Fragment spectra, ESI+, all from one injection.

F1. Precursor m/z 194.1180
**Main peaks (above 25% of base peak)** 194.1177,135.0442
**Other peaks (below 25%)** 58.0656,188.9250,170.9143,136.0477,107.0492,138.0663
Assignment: Tentatively (4-carboxyphenyl)methyl-trimethylazanium, C[N+](C)(C)Cc1ccc(C(=O)O)cc1 or a related isomer (C11H16NO2, [M]+). Confidence 0.52. Retention 3 s.
Assigned peaks: 194.1177 C11H16NO2+ precursor; 135.0442 C8H7O2+ (loss of C3H9N); 58.0656 C3H8N+
Ranked candidates for C11H16NO2 [M]+: (4-carboxyphenyl)methyl-trimethylazanium, C[N+](C)(C)Cc1ccc(C(=O)O)cc1 (0.39); (3-carboxyphenyl)methyl-trimethylazanium, C[N+](C)(C)Cc1cccc(C(=O)O)c1 (0.03); none of these (0.58)

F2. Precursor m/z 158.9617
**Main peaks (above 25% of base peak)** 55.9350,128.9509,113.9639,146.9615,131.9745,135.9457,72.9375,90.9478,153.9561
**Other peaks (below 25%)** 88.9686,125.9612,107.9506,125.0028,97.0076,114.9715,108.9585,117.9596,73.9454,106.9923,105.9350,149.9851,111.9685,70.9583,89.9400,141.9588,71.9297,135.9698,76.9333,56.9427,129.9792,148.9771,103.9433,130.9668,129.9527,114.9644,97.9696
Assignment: Reads as inorganic or metal-containing ion. Confidence 0.80. Retention 3 s.

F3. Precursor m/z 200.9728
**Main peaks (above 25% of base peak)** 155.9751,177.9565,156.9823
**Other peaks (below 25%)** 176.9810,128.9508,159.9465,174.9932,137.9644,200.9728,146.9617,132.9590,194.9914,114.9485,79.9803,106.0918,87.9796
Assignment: Reads as inorganic or metal-containing ion. Confidence 0.80. Retention 3 s.

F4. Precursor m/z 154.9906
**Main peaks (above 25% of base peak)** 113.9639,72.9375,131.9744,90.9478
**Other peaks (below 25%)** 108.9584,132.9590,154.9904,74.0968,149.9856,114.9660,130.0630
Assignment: Reads as inorganic or metal-containing ion. Confidence 0.80. Retention 4 s.

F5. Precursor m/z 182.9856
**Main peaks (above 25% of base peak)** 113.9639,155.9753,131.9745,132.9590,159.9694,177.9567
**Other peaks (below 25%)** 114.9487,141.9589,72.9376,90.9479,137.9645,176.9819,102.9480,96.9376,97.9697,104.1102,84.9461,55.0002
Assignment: Reads as inorganic or metal-containing ion. Confidence 0.80. Retention 6 s.

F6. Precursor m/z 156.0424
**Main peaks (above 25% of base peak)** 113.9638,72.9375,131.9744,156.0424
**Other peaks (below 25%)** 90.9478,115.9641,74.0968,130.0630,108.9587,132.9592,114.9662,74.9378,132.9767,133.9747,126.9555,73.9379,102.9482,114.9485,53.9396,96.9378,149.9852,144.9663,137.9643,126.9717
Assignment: Reads as inorganic or metal-containing ion. A better scan would help confirm this. Confidence 0.70. Retention 9 s.

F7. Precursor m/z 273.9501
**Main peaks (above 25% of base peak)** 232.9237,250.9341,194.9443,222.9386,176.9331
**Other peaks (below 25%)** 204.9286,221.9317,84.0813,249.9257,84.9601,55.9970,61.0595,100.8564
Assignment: Reads as inorganic or metal-containing ion. Confidence 0.80. Retention 12 s.

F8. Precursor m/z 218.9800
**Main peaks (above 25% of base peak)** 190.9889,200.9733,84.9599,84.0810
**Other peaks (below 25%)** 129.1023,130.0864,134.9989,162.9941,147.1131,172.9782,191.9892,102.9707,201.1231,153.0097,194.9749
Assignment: Reads as inorganic or metal-containing ion. A better scan would help confirm this. Confidence 0.78. Retention 12 s.

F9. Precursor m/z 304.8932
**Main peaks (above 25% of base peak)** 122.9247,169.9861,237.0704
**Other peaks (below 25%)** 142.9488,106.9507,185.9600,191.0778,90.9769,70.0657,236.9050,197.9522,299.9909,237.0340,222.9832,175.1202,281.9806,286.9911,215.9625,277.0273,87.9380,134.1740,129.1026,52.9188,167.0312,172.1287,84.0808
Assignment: Reads as inorganic or metal-containing ion. Confidence 0.80. Retention 13 s.

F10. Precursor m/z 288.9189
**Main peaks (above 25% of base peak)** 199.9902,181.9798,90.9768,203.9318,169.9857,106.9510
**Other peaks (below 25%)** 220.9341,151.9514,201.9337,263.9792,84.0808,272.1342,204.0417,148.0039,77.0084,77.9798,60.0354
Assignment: Reads as inorganic or metal-containing ion. Confidence 0.80. Retention 13 s.

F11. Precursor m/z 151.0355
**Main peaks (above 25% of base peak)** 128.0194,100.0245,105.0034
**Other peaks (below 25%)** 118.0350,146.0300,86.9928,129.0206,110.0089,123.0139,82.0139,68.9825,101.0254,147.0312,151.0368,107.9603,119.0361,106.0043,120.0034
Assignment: Reads as magnesium adduct ion (MgC5H7N2O2+). Confidence 0.79. Retention 13 s.

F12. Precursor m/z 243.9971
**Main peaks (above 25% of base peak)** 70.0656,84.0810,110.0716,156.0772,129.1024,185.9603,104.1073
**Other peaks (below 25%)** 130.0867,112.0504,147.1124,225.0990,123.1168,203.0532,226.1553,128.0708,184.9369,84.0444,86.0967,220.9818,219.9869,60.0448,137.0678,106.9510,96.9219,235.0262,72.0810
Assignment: Unassigned. Retention 14 s.

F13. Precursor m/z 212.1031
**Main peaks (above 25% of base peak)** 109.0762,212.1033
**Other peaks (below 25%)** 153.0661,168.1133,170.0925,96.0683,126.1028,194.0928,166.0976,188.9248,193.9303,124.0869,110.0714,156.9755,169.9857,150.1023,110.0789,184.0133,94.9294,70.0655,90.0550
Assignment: [M+H]+ of C9H13N3O3, probably N-Acetyl-3-methylhistidine, CC(=O)NC(Cc1cncn1C)C(=O)O. Confidence 0.71. Retention 14 s.
Assigned peaks: 212.1033 C9H14N3O3+ precursor; 194.0928 C9H12N3O2+ (loss of H2O); 170.0925 C7H12N3O2+ (loss of C2H2O); 168.1133 C8H14N3O+ (loss of CO2); 166.0976 C8H12N3O+ (loss of CH2O2); 153.0661 C7H9N2O2+ from *C(Cc1cncn1C)C(=O)O; 126.1028 C6H12N3+ (loss of C3H2O3); 109.0762 C6H9N2+
Ranked candidates for C9H13N3O3 [M+H]+: N-Acetyl-3-methylhistidine, CC(=O)NC(Cc1cncn1C)C(=O)O (0.71); N-Acetyl-1-methyl-histidine, CC(=O)NC(Cc1cn(C)cn1)C(=O)O (0.07); none of these (0.22)

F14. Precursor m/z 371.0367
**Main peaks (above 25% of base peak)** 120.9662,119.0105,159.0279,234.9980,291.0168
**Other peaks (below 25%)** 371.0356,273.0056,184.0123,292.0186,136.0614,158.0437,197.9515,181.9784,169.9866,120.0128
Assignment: [M+Na]+ of C10H13N4O8P, probably Inosine-5'-monophosphate, O=c1nc[nH]c2c1ncn2C1OC(COP(=O)(O)O)C(O)C1O. Class: Purine nucleotides. Confidence 0.73. Retention 17 s.
Assigned peaks: 371.0356 C10H13N4NaO8P+ precursor; 159.0279 C5H4N4NaO+; 119.0105 C5H4NaO2+
Ranked candidates for C10H13N4O8P [M+Na]+: Inosine-5'-monophosphate, O=c1nc[nH]c2c1ncn2C1OC(COP(=O)(O)O)C(O)C1O (0.73); none of these (0.27)

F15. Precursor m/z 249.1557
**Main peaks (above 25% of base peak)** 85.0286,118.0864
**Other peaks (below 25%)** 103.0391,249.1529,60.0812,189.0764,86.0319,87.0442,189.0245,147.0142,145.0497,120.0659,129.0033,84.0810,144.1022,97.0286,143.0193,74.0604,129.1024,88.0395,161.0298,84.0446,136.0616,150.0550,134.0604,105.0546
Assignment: Fragments with one fitting formula: 118.0864 C5H12NO2+, 87.0442 C4H7O2+, 85.0286 C4H5O2+, 60.0812 C3H10N+. Candidate ion formulas, none certain: C9H21N4O4+, score 0.21. Retention 17 s.

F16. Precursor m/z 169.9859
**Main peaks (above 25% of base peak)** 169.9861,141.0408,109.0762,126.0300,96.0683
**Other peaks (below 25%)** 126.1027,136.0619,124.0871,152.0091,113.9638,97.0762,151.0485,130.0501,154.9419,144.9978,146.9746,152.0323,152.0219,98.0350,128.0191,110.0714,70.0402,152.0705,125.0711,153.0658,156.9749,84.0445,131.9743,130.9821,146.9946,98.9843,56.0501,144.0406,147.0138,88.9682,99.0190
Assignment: Unknown. Retention 18 s.

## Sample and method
Organism or sample type: Mus musculus
Mass spectrometer: Q Exactive
Sample metadata: method: reverse phase C18, positive ESI, Q Exactive; extract: methanol-water (1:1); material: esophagus
Dataset: ABX 3D Mouse Plates 1-16
Accession: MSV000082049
